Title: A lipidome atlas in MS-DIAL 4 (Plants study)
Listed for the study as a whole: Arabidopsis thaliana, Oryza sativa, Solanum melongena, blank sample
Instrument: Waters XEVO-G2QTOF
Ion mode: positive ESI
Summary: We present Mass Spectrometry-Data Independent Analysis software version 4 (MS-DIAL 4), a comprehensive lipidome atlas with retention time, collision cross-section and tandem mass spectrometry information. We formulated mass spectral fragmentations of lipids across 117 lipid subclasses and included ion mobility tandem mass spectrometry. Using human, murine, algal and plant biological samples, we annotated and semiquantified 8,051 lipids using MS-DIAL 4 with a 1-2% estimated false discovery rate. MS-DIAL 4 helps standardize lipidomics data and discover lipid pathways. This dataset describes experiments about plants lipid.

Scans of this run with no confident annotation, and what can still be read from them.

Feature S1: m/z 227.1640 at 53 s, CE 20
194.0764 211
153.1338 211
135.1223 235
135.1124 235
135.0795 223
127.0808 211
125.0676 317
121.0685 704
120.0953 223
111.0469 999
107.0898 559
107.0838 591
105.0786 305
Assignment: Best ion formula, uncertain: C13H23O3+. This spectrum alone may not be enough to confirm it. Some main peaks are unassigned, so the spectrum may be mixed.

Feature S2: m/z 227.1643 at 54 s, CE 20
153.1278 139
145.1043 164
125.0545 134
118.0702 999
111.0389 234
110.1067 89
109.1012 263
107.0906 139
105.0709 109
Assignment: Low-mass fragments fit 109.1012 C8H13+.

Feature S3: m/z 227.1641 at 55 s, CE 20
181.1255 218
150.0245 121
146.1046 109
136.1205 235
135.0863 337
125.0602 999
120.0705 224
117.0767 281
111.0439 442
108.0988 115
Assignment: Best ion formula, uncertain: C13H23O3+. Some main peaks are unassigned, so the spectrum may be mixed.

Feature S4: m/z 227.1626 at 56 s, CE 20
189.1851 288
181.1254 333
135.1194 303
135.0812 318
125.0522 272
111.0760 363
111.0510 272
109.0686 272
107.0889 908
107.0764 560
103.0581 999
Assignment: Best ion formula, uncertain: C13H23O3+. This spectrum alone may not be enough to confirm it. Some main peaks are unassigned, so the spectrum may be mixed.

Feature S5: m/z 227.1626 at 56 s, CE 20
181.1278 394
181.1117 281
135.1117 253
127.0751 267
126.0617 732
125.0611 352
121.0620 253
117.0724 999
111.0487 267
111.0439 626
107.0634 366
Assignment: Best ion formula, uncertain: C13H23O3+. This spectrum alone may not be enough to confirm it. Some main peaks are unassigned, so the spectrum may be mixed.

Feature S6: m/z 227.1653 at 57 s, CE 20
181.1209 180
155.0032 112
135.1214 143
125.0574 149
115.0542 149 C9H7+ loss of C4H16O3
112.9902 180
111.0863 195
111.0792 124
111.0440 999 C6H7O2+ loss of C7H16O
Assignment: Best ion formula, uncertain: C13H23O3+. This spectrum alone may not be enough to confirm it.

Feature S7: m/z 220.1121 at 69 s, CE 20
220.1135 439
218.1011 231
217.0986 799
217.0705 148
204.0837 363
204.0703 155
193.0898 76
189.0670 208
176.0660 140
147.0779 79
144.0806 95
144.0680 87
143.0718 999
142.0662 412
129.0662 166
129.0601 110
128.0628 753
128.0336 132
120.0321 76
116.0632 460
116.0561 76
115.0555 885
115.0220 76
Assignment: The ion is C16H14N+.

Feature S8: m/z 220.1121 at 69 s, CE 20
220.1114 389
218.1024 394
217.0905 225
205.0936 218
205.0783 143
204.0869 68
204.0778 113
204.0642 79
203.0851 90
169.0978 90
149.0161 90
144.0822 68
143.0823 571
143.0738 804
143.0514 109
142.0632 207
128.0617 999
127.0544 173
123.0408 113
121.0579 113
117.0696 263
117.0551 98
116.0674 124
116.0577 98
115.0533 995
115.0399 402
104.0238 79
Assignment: The ion is C16H14N+. This scan alone may not settle the call.

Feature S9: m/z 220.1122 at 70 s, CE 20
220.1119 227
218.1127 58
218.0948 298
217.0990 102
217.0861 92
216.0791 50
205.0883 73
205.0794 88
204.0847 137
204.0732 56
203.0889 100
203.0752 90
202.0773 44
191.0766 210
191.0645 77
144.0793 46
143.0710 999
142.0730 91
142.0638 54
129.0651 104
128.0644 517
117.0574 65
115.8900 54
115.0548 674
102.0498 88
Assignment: The ion is C16H14N+. This scan alone may not settle the call. Some main peaks are unassigned, so the spectrum may be mixed.

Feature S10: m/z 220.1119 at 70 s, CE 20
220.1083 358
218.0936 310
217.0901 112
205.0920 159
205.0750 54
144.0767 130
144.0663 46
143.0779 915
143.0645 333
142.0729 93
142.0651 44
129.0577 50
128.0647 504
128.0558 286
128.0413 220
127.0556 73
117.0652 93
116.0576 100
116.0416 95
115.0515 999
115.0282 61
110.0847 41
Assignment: The ion is C16H14N+. This scan alone may not settle the call. Some main peaks are unassigned, so the spectrum may be mixed.

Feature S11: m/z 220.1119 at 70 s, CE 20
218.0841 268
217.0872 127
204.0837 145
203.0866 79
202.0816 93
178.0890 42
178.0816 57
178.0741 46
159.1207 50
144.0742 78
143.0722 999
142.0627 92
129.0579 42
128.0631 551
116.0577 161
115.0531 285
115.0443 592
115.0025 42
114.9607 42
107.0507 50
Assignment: The ion is C16H14N+. This scan alone may not settle the call.

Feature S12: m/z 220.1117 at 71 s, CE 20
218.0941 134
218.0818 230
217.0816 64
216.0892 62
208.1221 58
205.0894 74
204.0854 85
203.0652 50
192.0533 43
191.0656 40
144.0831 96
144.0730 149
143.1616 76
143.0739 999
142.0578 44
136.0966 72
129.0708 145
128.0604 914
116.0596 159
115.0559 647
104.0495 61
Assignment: [M+H]+ of C16H13N; best candidate, uncertain: N-Phenyl-1-naphthylamine, c1ccc(Nc2cccc3ccccc23)cc1. Some main peaks are unassigned, so the spectrum may be mixed.

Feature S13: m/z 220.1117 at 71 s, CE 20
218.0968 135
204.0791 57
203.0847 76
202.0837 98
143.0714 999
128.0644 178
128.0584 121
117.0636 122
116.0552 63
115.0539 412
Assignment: The ion is C16H14N+. This scan alone may not settle the call. Some main peaks are unassigned, so the spectrum may be mixed.

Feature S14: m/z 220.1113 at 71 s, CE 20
220.1110 106 C16H14N+ (precursor)
218.1029 52
218.0954 154
217.1914 48
217.0890 258
217.0804 80
207.8292 46
206.0800 59
204.0808 95 C15H10N+ loss of CH4
203.0998 41
202.0749 54
143.0740 996 C10H9N+•
143.0555 217
142.0652 140 C10H8N+ loss of C6H6
128.0636 737
127.0590 43
117.0657 54
116.0603 208
115.0545 999 C9H7+ loss of C7H7N
Assignment: [M+H]+ of C16H13N; best candidate, uncertain: N-Phenyl-1-naphthylamine, c1ccc(Nc2cccc3ccccc23)cc1. This scan alone may not settle the call.
Ranked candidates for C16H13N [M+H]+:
N-Phenyl-1-naphthylamine, c1ccc(Nc2cccc3ccccc23)cc1 52%
N-Phenyl-2-naphthylamine, c1ccc(Nc2ccc3ccccc3c2)cc1 35%
none of these 13%

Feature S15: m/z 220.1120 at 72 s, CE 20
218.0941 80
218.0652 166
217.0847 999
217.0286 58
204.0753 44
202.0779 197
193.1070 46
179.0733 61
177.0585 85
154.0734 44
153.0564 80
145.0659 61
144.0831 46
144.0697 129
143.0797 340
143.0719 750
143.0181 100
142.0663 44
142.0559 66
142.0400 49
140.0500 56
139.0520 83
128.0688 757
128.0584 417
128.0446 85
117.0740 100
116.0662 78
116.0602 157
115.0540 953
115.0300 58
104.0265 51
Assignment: The ion is C16H14N+. Some main peaks are unassigned, so the spectrum may be mixed.

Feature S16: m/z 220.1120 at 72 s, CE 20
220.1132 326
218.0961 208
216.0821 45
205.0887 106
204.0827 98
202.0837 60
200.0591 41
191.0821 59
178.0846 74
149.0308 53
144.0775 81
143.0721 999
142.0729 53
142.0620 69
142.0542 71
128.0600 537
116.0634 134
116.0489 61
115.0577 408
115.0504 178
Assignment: The ion is C16H14N+. This scan alone may not settle the call.
